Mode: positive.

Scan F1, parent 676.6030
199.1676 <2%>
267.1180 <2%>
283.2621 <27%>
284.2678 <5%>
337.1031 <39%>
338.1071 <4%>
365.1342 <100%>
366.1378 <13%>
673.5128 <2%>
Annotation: Best ion formula, uncertain: C39H82NO7+. RT 635 s.

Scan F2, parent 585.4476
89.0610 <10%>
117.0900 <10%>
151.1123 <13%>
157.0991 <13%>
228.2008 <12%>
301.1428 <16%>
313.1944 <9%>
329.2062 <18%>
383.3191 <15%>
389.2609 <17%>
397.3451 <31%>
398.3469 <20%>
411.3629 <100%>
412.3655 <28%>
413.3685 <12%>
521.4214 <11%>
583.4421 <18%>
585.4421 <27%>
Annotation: Formula: undetermined. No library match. RT 638 s.

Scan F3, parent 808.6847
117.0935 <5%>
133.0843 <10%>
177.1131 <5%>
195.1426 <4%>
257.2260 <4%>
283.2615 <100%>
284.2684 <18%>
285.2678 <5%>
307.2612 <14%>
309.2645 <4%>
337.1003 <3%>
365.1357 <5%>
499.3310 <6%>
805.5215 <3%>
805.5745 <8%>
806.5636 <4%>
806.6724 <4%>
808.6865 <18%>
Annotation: Tentatively CCCCCCCCCCCCCCCC(=O)OCCOCCOCCOCCOCCOCCOCCOCCOCCCCCCCCCCCCC or a related isomer (C45H90O10, [M+NH4]+). A better scan would help confirm this. RT 639 s.
Annotated peaks: 808.6865 precursor; 307.2612 C20H35O2+; 283.2615 C18H35O2+
Possible structures for C45H90O10 [M+NH4]+ (probability): CCCCCCCCCCCCCCCC(=O)OCCOCCOCCOCCOCCOCCOCCOCCOCCCCCCCCCCCCC: 0.70; not listed: 0.30

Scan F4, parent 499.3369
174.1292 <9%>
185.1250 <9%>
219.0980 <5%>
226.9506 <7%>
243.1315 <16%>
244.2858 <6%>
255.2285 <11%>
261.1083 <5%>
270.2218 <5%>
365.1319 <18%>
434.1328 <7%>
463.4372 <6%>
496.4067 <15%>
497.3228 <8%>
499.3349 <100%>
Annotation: Best ion formula, uncertain: C29H48NaO5+. Another ion of the same compound would help confirm this. RT 639 s.

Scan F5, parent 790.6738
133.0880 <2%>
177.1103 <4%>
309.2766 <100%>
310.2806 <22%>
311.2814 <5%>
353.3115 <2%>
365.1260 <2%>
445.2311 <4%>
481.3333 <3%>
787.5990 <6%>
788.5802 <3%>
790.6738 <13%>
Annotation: Best ion formula, uncertain: C45H92NO9+. RT 640 s.
Annotated peaks: 790.6738 precursor; 309.2766 C20H37O2+
Possible structures for C45H88O9 [M+NH4]+ (probability): CCCCCCCCC=CCCCCCCCC(=O)OCCOCCOCCOCCOCCOCCOCCOCCCCCCCCCCCCC (in silico): 0.13; not listed: 0.87

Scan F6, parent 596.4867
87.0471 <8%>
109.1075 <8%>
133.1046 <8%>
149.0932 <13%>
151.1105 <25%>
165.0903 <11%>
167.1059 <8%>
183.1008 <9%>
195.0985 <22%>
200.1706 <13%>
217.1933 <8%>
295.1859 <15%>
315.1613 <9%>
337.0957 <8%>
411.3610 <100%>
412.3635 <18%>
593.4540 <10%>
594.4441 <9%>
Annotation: The ion is C35H66NO6+. A better scan would help confirm this. Some main peaks are unassigned, so the spectrum may be mixed. RT 641 s.

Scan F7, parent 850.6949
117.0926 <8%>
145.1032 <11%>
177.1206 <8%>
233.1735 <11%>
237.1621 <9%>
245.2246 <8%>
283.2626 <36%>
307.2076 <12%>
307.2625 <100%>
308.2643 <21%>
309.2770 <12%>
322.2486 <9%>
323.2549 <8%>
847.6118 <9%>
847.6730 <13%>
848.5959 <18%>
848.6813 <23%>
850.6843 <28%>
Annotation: Formula: undetermined. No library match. RT 642 s.

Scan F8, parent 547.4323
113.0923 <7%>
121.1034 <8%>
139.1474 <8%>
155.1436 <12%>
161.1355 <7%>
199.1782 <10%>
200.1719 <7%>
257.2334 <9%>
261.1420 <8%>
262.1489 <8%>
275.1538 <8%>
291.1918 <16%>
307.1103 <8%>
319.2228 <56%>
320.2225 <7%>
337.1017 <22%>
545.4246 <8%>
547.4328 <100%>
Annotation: Best ion formula, uncertain: C32H60NaO5+. RT 643 s.

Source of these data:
Species: Homo sapiens
MS platform: maXis
Study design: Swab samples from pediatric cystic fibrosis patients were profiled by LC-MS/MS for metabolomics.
Clinical group: pediatric cystic fibrosis
Method: maXis LC-MS/MS
Study: Pediatric CF samples
Keywords: Cystic fibrosis, pediatric
